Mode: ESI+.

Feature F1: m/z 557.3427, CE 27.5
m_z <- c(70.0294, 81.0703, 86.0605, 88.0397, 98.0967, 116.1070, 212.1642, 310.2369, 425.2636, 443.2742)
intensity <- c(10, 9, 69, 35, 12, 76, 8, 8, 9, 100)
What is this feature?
Tentative composition C28H49N2O9+. Estimated probability 0.63.
Peaks:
m/z 443.2742 C22H39N2O7+
m/z 425.2636 C22H37N2O6+
m/z 310.2369 C18H32NO3+
m/z 212.1642 C12H22NO2+
m/z 116.1070 C6H14NO+
m/z 98.0967 C6H12N+
m/z 88.0397 C3H6NO2+
m/z 86.0605 C4H8NO+
m/z 81.0703 C6H9+
m/z 70.0294 C3H4NO+

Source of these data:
Species named by the depositors: Pithecellobium dulce
MS platform: Q Exactive
Project: Reference metabolome of Pithecellobium dulce, several tissues, redundant spectra removed
